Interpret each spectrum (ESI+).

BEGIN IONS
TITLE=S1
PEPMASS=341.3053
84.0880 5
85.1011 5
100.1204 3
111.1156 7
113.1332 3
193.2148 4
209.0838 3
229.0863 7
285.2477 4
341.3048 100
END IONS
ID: Best ion formula, uncertain: C21H41O3+. tR 10.3 min.

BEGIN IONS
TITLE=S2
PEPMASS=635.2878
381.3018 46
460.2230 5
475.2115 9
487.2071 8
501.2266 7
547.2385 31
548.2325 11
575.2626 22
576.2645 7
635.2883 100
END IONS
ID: Best ion formula, uncertain: C37H39N4O6+. A better scan would help confirm this. tR 10.3 min.

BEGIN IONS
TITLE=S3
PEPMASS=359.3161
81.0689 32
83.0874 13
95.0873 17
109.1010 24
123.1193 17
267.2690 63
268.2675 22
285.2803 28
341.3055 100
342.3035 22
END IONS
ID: Tentatively the lipid MG 18:0 (C21H42O4, [M+H]+). (p = 0.55). tR 10.3 min.
Fragment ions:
  m/z 341.3055 C21H41O3+ (loss of H2O)
  m/z 267.2690 C18H35O+ (loss of C3H8O3)
  m/z 109.1010 C8H13+
  m/z 81.0689 C6H9+

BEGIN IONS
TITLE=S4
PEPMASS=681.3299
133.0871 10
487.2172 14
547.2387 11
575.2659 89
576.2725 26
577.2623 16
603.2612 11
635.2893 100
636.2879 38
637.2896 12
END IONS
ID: Best ion formula, uncertain: C39H45N4O7+. tR 10.4 min.

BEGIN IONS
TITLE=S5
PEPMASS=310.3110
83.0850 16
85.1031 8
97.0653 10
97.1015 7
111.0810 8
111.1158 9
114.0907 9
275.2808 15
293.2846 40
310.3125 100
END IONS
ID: Precursor loses NH3 to 293.2846. By mass alone: 111.0810 C7H11O+, 97.1015 C7H13+, 97.0653 C6H9O+, 83.0850 C6H11+. tR 10.4 min.

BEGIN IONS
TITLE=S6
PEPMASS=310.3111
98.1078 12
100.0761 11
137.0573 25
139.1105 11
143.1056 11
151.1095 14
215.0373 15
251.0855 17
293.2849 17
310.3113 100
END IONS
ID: Composition C20H40NO+; not identified further. A better scan would help confirm this. tR 10.4 min.

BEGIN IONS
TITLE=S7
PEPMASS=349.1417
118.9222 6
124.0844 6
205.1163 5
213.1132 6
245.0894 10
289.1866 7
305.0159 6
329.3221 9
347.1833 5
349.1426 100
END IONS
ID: Best ion formula, uncertain: C20H22NaO4+. A better scan would help confirm this. tR 10.4 min.

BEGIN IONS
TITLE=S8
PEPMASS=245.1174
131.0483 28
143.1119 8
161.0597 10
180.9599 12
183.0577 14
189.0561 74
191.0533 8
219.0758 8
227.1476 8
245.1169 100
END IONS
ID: Composition C15H17O3+; not identified further. tR 10.4 min.

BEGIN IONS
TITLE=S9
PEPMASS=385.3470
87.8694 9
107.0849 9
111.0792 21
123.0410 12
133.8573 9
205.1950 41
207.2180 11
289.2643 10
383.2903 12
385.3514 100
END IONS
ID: Unknown. tR 10.5 min.

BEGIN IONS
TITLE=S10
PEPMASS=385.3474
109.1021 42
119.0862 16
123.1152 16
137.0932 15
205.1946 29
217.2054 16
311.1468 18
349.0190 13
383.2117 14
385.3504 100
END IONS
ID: Unassigned. tR 10.5 min.

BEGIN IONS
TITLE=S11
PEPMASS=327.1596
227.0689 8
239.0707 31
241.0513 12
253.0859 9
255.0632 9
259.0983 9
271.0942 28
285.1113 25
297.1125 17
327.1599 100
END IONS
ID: Composition C20H23O4+; not identified further. A better scan would help confirm this. tR 10.5 min.

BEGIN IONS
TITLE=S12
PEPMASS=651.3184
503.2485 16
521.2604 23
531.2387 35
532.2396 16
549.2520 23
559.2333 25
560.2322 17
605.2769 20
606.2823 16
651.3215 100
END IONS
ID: Best ion formula, uncertain: C38H43N4O6+. (p = 0.61). tR 10.5 min.
Fragment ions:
  m/z 651.3215 C38H43N4O6+ precursor
  m/z 606.2823 C36H38N4O5+•
  m/z 605.2769 C36H37N4O5+ (loss of C2H6O)
  m/z 560.2322 C35H32N2O5+•
  m/z 559.2333 C36H33NO5+•
  m/z 549.2520 C35H35NO5+•
  m/z 531.2387 C33H31N4O3+
  m/z 521.2604 C37H33N2O+
  m/z 503.2485 C37H31N2+

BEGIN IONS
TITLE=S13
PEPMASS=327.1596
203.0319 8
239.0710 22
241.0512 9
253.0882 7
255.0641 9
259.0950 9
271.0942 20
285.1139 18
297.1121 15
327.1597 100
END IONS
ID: Composition C20H23O4+; not identified further. A better scan would help confirm this. tR 10.5 min.

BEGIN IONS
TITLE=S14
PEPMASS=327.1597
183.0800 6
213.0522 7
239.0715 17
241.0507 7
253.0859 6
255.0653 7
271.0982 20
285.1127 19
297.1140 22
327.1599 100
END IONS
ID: Composition C20H23O4+; not identified further. A better scan would help confirm this. tR 10.6 min.

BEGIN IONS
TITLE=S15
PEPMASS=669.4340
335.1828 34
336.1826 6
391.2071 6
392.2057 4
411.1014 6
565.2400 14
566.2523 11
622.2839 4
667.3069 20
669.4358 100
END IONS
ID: Best ion formula, uncertain: C40H61O8+. A better scan would help confirm this. tR 10.6 min.

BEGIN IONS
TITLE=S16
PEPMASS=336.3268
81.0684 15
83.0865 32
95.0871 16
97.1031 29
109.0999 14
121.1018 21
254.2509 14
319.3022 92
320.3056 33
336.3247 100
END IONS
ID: Composition C22H42NO+; not identified further. A better scan would help confirm this. tR 10.6 min.

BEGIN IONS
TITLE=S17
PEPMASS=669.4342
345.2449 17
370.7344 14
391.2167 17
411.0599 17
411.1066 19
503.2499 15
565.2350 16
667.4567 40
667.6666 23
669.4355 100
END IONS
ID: Best ion formula, uncertain: C40H61O8+. A better scan would help confirm this. Much of the strong signal is not assigned to this ion. tR 10.6 min.

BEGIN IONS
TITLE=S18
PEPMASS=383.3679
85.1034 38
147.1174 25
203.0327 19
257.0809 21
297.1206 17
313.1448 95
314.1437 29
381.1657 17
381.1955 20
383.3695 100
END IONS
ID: By mass alone: 147.1174 C11H15+. tR 10.6 min.

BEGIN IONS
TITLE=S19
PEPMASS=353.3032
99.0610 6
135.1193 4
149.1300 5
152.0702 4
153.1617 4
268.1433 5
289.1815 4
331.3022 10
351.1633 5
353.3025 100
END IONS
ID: No annotation. tR 10.7 min.

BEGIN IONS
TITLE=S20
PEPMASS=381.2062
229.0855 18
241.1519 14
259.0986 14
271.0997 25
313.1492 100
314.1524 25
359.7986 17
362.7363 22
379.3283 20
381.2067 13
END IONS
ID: Best ion formula, uncertain: C24H29O4+. A better scan would help confirm this. Much of the strong signal is not assigned to this ion. tR 10.7 min.

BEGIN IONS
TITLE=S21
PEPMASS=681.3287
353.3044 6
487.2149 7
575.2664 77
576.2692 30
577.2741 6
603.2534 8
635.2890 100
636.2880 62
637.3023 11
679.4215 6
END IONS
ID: Best ion formula, uncertain: C39H45N4O7+. tR 10.7 min.

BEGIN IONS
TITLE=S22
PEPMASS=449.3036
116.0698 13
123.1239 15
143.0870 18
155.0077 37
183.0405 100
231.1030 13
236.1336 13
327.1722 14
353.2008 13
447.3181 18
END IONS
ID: No annotation. tR 10.7 min.

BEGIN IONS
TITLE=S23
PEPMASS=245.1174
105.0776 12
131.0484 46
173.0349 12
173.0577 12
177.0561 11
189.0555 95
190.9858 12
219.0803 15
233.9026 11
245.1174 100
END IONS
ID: Tentatively Osthole, COc1ccc2ccc(=O)oc2c1CC=C(C)C (C15H16O3, [M+H]+). Class: Coumarins and derivatives. (p = 0.57). tR 10.7 min.
Fragment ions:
  m/z 245.1174 C15H17O3+ precursor
  m/z 189.0555 C11H9O3+ (loss of C4H8)
  m/z 131.0484 C9H7O+
Chance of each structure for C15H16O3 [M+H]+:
  0.57 Osthole, COc1ccc2ccc(=O)oc2c1CC=C(C)C
  0.06 7-methoxy-8-pent-2-enylchromen-2-one, CCC=CCc1c(OC)ccc2ccc(=O)oc12
  0.04 7-methoxy-8-(3-methylbut-3-enyl)chromen-2-one, C=C(C)CCc1c(OC)ccc2ccc(=O)oc12
  0.33 something else

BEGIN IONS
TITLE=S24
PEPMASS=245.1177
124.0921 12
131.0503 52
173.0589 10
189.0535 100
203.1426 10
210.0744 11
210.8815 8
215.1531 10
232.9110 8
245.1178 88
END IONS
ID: Composition C15H17O3+; not identified further. tR 10.7 min.

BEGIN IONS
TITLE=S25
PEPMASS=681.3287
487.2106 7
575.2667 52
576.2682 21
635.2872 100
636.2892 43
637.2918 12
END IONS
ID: Best ion formula, uncertain: C39H45N4O7+. (p = 0.65). tR 10.8 min.
Fragment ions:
  m/z 635.2872 C37H39N4O6+ (loss of C2H6O)
  m/z 487.2106 C30H31O6+

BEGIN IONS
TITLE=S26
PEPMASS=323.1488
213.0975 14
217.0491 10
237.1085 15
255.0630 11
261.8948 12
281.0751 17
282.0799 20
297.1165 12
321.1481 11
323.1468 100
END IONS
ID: No confident match or formula. tR 10.8 min.

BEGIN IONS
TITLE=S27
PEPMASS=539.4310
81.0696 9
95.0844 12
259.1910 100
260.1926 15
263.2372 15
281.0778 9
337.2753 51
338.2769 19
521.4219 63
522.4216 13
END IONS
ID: Best ion formula, uncertain: C32H59O6+. tR 10.8 min.
Fragment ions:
  m/z 521.4219 C32H57O5+ (loss of H2O)
  m/z 263.2372 C18H31O+
  m/z 259.1910 C14H27O4+
  m/z 81.0696 C6H9+

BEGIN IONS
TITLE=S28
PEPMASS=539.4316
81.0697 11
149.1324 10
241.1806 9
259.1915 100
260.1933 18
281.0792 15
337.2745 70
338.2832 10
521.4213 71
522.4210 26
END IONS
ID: Composition C32H59O6+; not identified further. tR 10.8 min.

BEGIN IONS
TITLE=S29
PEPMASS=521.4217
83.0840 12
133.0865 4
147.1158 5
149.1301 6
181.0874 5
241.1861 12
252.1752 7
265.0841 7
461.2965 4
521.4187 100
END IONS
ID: Best ion formula, uncertain: C32H57O5+. A better scan would help confirm this. tR 10.8 min.

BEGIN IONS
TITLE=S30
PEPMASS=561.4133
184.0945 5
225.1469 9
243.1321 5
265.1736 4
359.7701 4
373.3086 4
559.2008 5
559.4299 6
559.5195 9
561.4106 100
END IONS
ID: Best ion formula, uncertain: C32H58NaO6+. Another ion of the same compound would help confirm this. tR 10.9 min.

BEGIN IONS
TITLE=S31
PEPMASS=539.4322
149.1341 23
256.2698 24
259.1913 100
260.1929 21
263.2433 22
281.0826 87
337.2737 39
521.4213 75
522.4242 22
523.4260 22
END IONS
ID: Composition C32H59O6+; not identified further. A better scan would help confirm this. tR 10.9 min.

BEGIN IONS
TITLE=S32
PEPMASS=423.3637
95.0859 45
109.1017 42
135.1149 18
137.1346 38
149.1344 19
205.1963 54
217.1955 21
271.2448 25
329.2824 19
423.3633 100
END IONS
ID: Composition C30H47O+; not identified further. A better scan would help confirm this. tR 10.9 min.

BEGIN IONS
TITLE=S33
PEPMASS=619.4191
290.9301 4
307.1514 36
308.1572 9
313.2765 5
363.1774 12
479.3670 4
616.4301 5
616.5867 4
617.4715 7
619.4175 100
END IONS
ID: Best ion formula, uncertain: C34H60NaO8+. (p = 0.56). tR 10.9 min.
Fragment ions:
  m/z 619.4175 C34H60NaO8+ precursor
  m/z 363.1774 C18H28NaO6+
  m/z 307.1514 C15H24NaO5+

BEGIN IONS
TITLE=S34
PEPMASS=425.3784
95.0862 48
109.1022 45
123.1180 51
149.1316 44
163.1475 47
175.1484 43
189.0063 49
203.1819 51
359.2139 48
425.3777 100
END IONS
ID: Composition C30H49O+; not identified further. Much of the strong signal is not assigned to this ion. tR 10.9 min.

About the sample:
Organism: Citrus sinensis
Mass spectrometer: maXis 4G
Preparation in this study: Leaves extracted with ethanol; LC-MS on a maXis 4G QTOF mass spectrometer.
Extract: ethanol
Method: maXis 4G LC-MS
Material: leaf
Project: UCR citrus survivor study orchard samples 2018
